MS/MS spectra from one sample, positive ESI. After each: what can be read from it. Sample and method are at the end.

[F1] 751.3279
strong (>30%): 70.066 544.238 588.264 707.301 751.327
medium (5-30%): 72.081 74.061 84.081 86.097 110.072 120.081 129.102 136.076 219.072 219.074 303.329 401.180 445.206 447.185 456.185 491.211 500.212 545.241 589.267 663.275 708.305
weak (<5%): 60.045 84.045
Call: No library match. Formula: undetermined. Fragments with one fitting formula: 136.076 C8H10NO+, 120.081 C8H10N+, 110.072 C5H8N3+, 86.097 C5H12N+, 84.081 C5H10N+. Commonly read as 136.076 (tyrosine immonium), 110.072 (histidine immonium), 86.097 (leucine or isoleucine immonium), though other structures fit. It comes off at 644 s.

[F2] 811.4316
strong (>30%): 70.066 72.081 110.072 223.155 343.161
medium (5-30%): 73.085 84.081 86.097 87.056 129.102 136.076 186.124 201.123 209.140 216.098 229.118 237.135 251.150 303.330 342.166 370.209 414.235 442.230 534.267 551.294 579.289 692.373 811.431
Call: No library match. Formula: undetermined. Fragments with one fitting formula: 136.076 C8H10NO+, 110.072 C5H8N3+. Commonly read as 110.072 (histidine immonium), though other structures fit. It comes off at 636 s.

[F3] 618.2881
strong (>30%): 86.097 [C5H12N+] 215.139 [C10H19N2O3+]
medium (5-30%): 70.066 [C4H8N+] 84.081 [C5H10N+] 87.056 [C3H7N2O+] 102.055 [C4H8NO2+] 129.102 144.077 [C5H10N3O2+] 159.092 [C10H11N2+] 172.072 [C6H10N3O3+] 188.071 [C11H10NO2+] 205.097 [C11H13N2O2+] 226.082 [C9H12N3O4+] 243.134 [C11H19N2O4+] 262.119 [C13H16N3O3+] 313.129 [C16H17N4O3+] 341.124 [C17H17N4O4+] 358.151 359.135 [C17H19N4O5+] 424.162
weak (<5%): 84.045 110.072 [C5H8N3+] 127.050 [C5H7N2O2+] 244.093 [C9H14N3O5+] 244.108 283.104 342.108 376.162
Call: Ion C28H40N7O9+, likely [M+H]+ of C28H39N7O9; structure open. Class: Polypeptides. It comes off at 578 s.

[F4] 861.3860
strong (>30%): 733.291 [C33H42N8NaO10+] 861.386 [C39H54N10NaO11+ precursor]
medium (5-30%): 322.137 450.232 508.217 590.233 618.228 636.239 636.311 637.242 703.281 734.295
weak (<5%): 219.074 248.064 406.148 434.143 451.235 591.237 605.233 606.228 637.315 704.284 715.281 733.328 735.298 831.376 [C38H52N10NaO10+] 832.379 843.375
Call: Ion C39H54N10NaO11+, likely [M+Na]+ of C39H54N10O11; structure open. Another ion of the same compound would help confirm this. It comes off at 576 s.

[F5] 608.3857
strong (>30%): 70.066 72.081 89.060 [C4H9O2+] 120.081 129.102 133.086 [C6H13O3+] 201.123 213.124 229.118
medium (5-30%): 56.050 74.061 84.081 86.097 87.045 [C4H7O2+] 110.072 116.071 133.061 136.076 155.082 177.112 [C8H17O4+] 182.081 [C9H12NO3+] 219.149 230.122 263.103 280.129 284.124 303.329 328.187
Call: Tentative composition C26H58NO14+. It comes off at 650 s.

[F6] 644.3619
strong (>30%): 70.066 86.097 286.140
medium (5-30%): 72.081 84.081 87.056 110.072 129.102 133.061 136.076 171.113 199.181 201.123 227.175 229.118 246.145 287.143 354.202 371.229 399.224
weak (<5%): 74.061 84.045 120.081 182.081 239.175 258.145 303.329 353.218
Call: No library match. Formula: undetermined. Fragments with one fitting formula: 171.113 C8H15N2O2+, 136.076 C8H10NO+, 110.072 C5H8N3+, 87.056 C3H7N2O+, 86.097 C5H12N+. Commonly read as 86.097 (leucine or isoleucine immonium), though other structures fit. It comes off at 681 s.

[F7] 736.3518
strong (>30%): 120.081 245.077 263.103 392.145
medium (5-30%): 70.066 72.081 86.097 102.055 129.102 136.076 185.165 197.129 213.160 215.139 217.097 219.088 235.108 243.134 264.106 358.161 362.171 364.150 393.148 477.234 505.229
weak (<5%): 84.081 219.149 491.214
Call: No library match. Formula: undetermined. Fragments with one fitting formula: 136.076 C8H10NO+, 120.081 C8H10N+, 102.055 C4H8NO2+, 86.097 C5H12N+. Commonly read as 120.081 (phenylalanine immonium), 86.097 (leucine or isoleucine immonium), though other structures fit. It comes off at 612 s.

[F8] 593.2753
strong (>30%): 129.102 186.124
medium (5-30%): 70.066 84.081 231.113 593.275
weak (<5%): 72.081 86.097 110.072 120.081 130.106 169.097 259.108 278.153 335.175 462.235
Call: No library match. Tentative formulas, best first: C35H37N4O5+, score 0.22. It comes off at 687 s.

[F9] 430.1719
strong (>30%): 130.065 [C9H8N+] 159.092 [C10H11N2+] 188.071 [C11H10NO2+]
medium (5-30%): 70.066 [C4H8N+] 84.045 [C4H6NO+] 84.081 [C5H10N+] 146.060 [C9H8NO+] 181.061 [C8H9N2O3+] 189.074 205.097 [C11H13N2O2+] 209.056 [C9H9N2O4+] 226.082 [C9H12N3O4+] 256.108 [C14H14N3O2+] 284.103 [C15H14N3O3+] 367.140 [C19H19N4O4+]
weak (<5%): 120.081 [C8H10N+] 131.069 160.095 170.060 187.087 221.071 239.082 [C14H11N2O2+] 244.166 245.169 349.129 [C19H17N4O3+] 368.143 395.135 [C20H19N4O5+] 413.145
Call: [M+H]+ of C20H23N5O6; a weak lead is NC(=O)CC(NC(=O)C1CCC(=O)N1)C(=O)NC(Cc1c[nH]c2ccccc12)C(=O)O or something close to it. It comes off at 575 s.
Chance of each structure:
  0.32 NC(=O)CC(NC(=O)C1CCC(=O)N1)C(=O)NC(Cc1c[nH]c2ccccc12)C(=O)O as [M+H]+
  0.11 NC(=O)CC(NC(=O)C(N)CCC(=O)O)C(=O)NC(Cc1c[nH]c2ccccc12)C(=O)O as [M+H-H2O]+
  0.04 NC(=O)CC(NC(=O)C1NCCC1=O)C(=O)NC(Cc1c[nH]c2ccccc12)C(=O)O as [M+H]+
  0.53 none of these

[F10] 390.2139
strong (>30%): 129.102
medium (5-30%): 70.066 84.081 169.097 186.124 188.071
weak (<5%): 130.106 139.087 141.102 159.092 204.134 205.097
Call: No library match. Formula: undetermined. Fragments with one fitting formula: 169.097 C8H13N2O2+. It comes off at 626 s.

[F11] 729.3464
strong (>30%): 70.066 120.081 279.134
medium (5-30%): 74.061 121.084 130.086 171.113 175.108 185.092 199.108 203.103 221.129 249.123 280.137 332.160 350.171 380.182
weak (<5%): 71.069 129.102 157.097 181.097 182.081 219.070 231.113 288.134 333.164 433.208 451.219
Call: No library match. Formula: undetermined. Fragments with one fitting formula: 171.113 C8H15N2O2+, 130.086 C6H12NO2+, 120.081 C8H10N+. Commonly read as 120.081 (phenylalanine immonium), though other structures fit. It comes off at 641 s.

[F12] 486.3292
strong (>30%): 72.081 [C4H10N+] 86.097 [C5H12N+] 171.113 [C8H15N2O2+] 199.181 [C11H23N2O+] 227.175 [C12H23N2O2+]
medium (5-30%): 70.066 [C4H8N+] 129.102 143.118 [C7H15N2O+] 159.092 [C10H11N2+] 161.092 [C6H13N2O3+] 200.184 213.160 [C11H21N2O2+] 228.179 260.161 [C11H22N3O4+] 326.244 [C17H32N3O3+]
weak (<5%): 84.045 84.081 [C5H10N+] 110.072 [C5H8N3+] 116.071 [C5H10NO2+] 120.081 130.065 172.116 185.092 185.165 217.745 217.746 284.197 303.330
Call: Tentative composition C23H44N5O6+. It comes off at 611 s.

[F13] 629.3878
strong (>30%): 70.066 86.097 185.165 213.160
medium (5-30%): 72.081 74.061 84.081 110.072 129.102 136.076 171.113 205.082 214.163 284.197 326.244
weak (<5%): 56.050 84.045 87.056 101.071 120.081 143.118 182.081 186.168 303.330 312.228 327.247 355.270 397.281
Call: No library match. Formula: undetermined. Fragments with one fitting formula: 171.113 C8H15N2O2+, 136.076 C8H10NO+, 110.072 C5H8N3+. Commonly read as 136.076 (tyrosine immonium), though other structures fit. It comes off at 648 s.

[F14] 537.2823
strong (>30%): 129.102 186.124 [C8H16N3O2+]
medium (5-30%): 70.066 [C4H8N+] 84.081 [C5H10N+] 120.081 [C8H10N+] 333.192 [C17H25N4O3+]
weak (<5%): 72.081 86.097 101.108 130.106 159.092 188.071 205.097 217.779 316.166 351.203 390.214 537.282 [C28H37N6O5+ precursor]
Call: Tentative composition C28H37N6O5+. It comes off at 623 s.

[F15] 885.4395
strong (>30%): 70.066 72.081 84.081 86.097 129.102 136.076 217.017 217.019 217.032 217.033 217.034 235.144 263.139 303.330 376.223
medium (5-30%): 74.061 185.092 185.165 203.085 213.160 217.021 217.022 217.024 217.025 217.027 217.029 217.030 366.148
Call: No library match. Formula: undetermined. Fragments with one fitting formula: 136.076 C8H10NO+. Commonly read as 136.076 (tyrosine immonium), though other structures fit. It comes off at 651 s.

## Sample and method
Organism or sample type: Vipera
Mass spectrometer: Q Exactive HF
Preparation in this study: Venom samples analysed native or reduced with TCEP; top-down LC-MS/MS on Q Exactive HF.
Material: venom
Treatment: reduced with TCEP
Data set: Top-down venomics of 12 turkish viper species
Tags: Venom, Top-down proteomics, Top-down venomics
Repository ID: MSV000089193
